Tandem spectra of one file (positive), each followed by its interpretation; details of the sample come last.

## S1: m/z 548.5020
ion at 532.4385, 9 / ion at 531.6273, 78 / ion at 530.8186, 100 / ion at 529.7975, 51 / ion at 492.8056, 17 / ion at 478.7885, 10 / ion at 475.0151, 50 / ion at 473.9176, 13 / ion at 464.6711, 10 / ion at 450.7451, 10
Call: Tentative composition C35H66NO3+. A better scan would help confirm this. Elutes at 3766 s.

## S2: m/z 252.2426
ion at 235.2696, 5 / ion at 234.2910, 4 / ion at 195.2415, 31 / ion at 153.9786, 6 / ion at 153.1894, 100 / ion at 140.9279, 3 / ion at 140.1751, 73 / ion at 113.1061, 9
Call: Composition C15H30N3+; not identified further. A better scan would help confirm this. Some main peaks are unassigned, so the spectrum may be mixed. Elutes at 3767 s.

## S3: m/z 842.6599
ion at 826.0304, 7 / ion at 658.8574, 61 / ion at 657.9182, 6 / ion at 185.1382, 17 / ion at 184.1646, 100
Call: Tentative composition C48H93NO8P+. A better scan would help confirm this. Some main peaks are unassigned, so the spectrum may be mixed. Elutes at 3770 s.

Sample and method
Species: Homo sapiens
MS platform: LTQ Orbitrap Velos
Method: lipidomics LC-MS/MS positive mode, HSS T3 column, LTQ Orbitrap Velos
Material: primary human airway epithelial cells
Time: 36 h
Treatment: icMERS-CoV infection
Dataset: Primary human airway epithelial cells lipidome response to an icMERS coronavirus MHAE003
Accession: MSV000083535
